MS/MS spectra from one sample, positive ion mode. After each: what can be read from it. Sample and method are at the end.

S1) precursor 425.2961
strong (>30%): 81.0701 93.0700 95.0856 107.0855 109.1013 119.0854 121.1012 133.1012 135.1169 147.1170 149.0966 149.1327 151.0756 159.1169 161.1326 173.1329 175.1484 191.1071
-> Low-mass fragments fit 173.1329 C13H17+, 161.1326 C12H17+, 159.1169 C12H15+, 149.1327 C11H17+, 149.0966 C10H13O+, 147.1170 C11H15+, 135.1169 C10H15+, 133.1012 C10H13+, 121.1012 C9H13+, 119.0854 C9H11+, 109.1013 C8H13+, 107.0855 C8H11+, 95.0856 C7H11+, 93.0700 C7H9+, 81.0701 C6H9+. tR 5.1 min.

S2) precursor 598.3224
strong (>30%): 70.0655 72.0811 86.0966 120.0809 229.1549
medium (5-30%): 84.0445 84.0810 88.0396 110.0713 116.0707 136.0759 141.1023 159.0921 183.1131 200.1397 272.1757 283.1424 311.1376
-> Tentative composition C31H44N5O7+. Confidence 0.70. tR 3.0 min.
Fragment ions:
m/z 272.1757 C16H22N3O+
m/z 229.1549 C11H21N2O3+
m/z 200.1397 C9H18N3O2+
m/z 183.1131 C9H15N2O2+
m/z 159.0921 C10H11N2+
m/z 141.1023 C7H13N2O+
m/z 136.0759 C8H10NO+
m/z 116.0707 C5H10NO2+
m/z 110.0713 C5H8N3+
m/z 88.0396 C3H6NO2+
m/z 86.0966 C5H12N+
m/z 84.0810 C5H10N+
m/z 84.0445 C4H6NO+
m/z 72.0811 C4H10N+
m/z 70.0655 C4H8N+

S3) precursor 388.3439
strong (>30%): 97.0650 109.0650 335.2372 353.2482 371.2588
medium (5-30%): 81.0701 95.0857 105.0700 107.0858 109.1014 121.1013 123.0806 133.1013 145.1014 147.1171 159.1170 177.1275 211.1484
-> Tentative composition C22H46NO4+. This scan alone may not settle the call. Confidence 0.70. tR 4.6 min.
Fragment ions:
m/z 177.1275 C12H17O+
m/z 159.1170 C12H15+
m/z 147.1171 C11H15+
m/z 145.1014 C11H13+
m/z 133.1013 C10H13+
m/z 123.0806 C8H11O+
m/z 121.1013 C9H13+
m/z 109.1014 C8H13+
m/z 109.0650 C7H9O+
m/z 107.0858 C8H11+
m/z 105.0700 C8H9+
m/z 97.0650 C6H9O+
m/z 95.0857 C7H11+
m/z 81.0701 C6H9+

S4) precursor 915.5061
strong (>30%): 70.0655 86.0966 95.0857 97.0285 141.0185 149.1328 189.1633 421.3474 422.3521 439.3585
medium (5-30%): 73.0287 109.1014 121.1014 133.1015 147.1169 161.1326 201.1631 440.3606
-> Low-mass fragments fit 161.1326 C12H17+, 149.1328 C11H17+, 147.1169 C11H15+, 133.1015 C10H13+, 121.1014 C9H13+, 109.1014 C8H13+, 95.0857 C7H11+, 86.0966 C5H12N+, 73.0287 C3H5O2+, 70.0655 C4H8N+. Commonly read as 86.0966 (leucine or isoleucine immonium), 70.0655 (proline immonium), though other structures fit. tR 3.3 min.

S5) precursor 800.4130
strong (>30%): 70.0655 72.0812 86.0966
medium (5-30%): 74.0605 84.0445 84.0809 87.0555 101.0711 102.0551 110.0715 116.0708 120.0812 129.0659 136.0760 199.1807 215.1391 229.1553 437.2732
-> Low-mass fragments fit 136.0760 C8H10NO+, 129.0659 C5H9N2O2+, 116.0708 C5H10NO2+, 102.0551 C4H8NO2+, 101.0711 C4H9N2O+, 87.0555 C3H7N2O+, 86.0966 C5H12N+, 84.0809 C5H10N+, 84.0445 C4H6NO+, 74.0605 C3H8NO+, 72.0812 C4H10N+, 70.0655 C4H8N+. Commonly read as 86.0966 (leucine or isoleucine immonium), 70.0655 (proline immonium), though other structures fit. tR 2.5 min.

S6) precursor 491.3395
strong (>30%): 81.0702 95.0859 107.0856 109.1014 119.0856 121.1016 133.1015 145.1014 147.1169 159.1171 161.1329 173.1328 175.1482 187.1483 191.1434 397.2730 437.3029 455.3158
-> Low-mass fragments fit 173.1328 C13H17+, 161.1329 C12H17+, 159.1171 C12H15+, 147.1169 C11H15+, 145.1014 C11H13+, 133.1015 C10H13+, 121.1016 C9H13+, 119.0856 C9H11+, 109.1014 C8H13+, 107.0856 C8H11+, 95.0859 C7H11+, 81.0702 C6H9+. tR 3.7 min.

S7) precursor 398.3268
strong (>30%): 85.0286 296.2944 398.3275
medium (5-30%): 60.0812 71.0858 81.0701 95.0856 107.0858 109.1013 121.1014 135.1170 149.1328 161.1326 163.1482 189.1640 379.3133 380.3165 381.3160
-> Tentative composition C23H44NO4+. Class: Fatty Acyls. This scan alone may not settle the call. Confidence 0.87. tR 5.1 min.
Fragment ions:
m/z 398.3275 C23H44NO4+ precursor
m/z 380.3165 C23H42NO3+
m/z 296.2944 C19H38NO+
m/z 189.1640 C14H21+
m/z 163.1482 C12H19+
m/z 161.1326 C12H17+
m/z 149.1328 C11H17+
m/z 135.1170 C10H15+
m/z 121.1014 C9H13+
m/z 109.1013 C8H13+
m/z 107.0858 C8H11+
m/z 95.0856 C7H11+
m/z 85.0286 C4H5O2+
m/z 81.0701 C6H9+
m/z 71.0858 C5H11+
m/z 60.0812 C3H10N+

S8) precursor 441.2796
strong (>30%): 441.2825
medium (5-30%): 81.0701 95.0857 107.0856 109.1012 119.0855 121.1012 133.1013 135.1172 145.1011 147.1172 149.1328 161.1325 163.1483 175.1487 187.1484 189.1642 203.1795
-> Low-mass fragments fit 163.1483 C12H19+, 161.1325 C12H17+, 149.1328 C11H17+, 147.1172 C11H15+, 145.1011 C11H13+, 135.1172 C10H15+, 133.1013 C10H13+, 121.1012 C9H13+, 119.0855 C9H11+, 109.1012 C8H13+, 107.0856 C8H11+, 95.0857 C7H11+, 81.0701 C6H9+. tR 4.3 min.

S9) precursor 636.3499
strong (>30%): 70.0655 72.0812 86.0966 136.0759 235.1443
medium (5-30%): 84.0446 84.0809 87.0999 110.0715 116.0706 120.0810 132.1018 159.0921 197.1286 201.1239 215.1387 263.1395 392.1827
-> Low-mass fragments fit 159.0921 C10H11N2+, 136.0759 C8H10NO+, 116.0706 C5H10NO2+, 86.0966 C5H12N+, 84.0809 C5H10N+, 84.0446 C4H6NO+, 72.0812 C4H10N+, 70.0655 C4H8N+. Commonly read as 136.0759 (tyrosine immonium), 86.0966 (leucine or isoleucine immonium), 70.0655 (proline immonium), though other structures fit. tR 2.8 min.

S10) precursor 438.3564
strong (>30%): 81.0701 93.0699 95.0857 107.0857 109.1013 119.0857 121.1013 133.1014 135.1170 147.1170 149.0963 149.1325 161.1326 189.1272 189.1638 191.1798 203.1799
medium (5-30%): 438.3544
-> Tentative formulas, best first: C26H48NO4+ (100% of fragment height). Assuming C26H48NO4+: assigned ions: 203.1799 C15H23+, 191.1798 C14H23+, 189.1638 C14H21+, 189.1272 C13H17O+, 161.1326 C12H17+, 149.1325 C11H17+, 149.0963 C10H13O+, 147.1170 C11H15+, 135.1170 C10H15+, 133.1014 C10H13+, 121.1013 C9H13+, 119.0857 C9H11+, 109.1013 C8H13+, 107.0857 C8H11+, 95.0857 C7H11+, 93.0699 C7H9+, 81.0701 C6H9+. tR 5.0 min.

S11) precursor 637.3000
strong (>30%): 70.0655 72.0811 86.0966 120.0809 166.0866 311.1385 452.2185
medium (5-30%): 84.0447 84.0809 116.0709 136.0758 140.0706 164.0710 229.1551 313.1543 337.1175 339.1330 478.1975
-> Low-mass fragments fit 116.0709 C5H10NO2+, 86.0966 C5H12N+, 84.0809 C5H10N+, 84.0447 C4H6NO+, 72.0811 C4H10N+, 70.0655 C4H8N+. Commonly read as 86.0966 (leucine or isoleucine immonium), 84.0809 (lysine or pipecolate immonium), 70.0655 (proline immonium), though other structures fit. tR 2.6 min.

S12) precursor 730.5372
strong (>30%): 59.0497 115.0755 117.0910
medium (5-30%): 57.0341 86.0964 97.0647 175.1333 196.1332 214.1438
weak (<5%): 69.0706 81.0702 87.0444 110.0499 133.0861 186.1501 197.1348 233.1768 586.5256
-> Tentative formulas, best first: C40H77NO8P+ (94% of fragment height); C42H72N3O7+ (92% of fragment height). If right, neutral C40H76NO8P, [M+H]+. Assuming C40H77NO8P+: fragment formulas: 214.1438 C11H20NO3+, 196.1332 C11H18NO2+, 186.1501 C10H20NO2+, 175.1333 C9H19O3+, 117.0910 C6H13O2+, 115.0755 C6H11O2+, 97.0647 C6H9O+, 86.0964 C5H12N+, 69.0706 C5H9+, 59.0497 C3H7O+, 57.0341 C3H5O+. tR 5.1 min.

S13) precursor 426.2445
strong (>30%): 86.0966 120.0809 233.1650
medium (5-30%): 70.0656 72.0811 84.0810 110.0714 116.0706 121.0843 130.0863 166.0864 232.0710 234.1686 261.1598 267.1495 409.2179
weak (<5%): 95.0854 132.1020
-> Low-mass fragments fit 116.0706 C5H10NO2+, 86.0966 C5H12N+, 84.0810 C5H10N+, 72.0811 C4H10N+, 70.0656 C4H8N+. Commonly read as 86.0966 (leucine or isoleucine immonium), 70.0656 (proline immonium), though other structures fit. Tentative formulas, best first: C17H36N3O9+ (90% of fragment height); C21H36N3O4S+ (94% of fragment height). tR 3.0 min.

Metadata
Organism: Mus musculus
Mass spectrometer: QExactive
Time: 2 weeks
Material: feces
Strain: DBA/2J
Data set: Mouse Paroxetine administration
Repository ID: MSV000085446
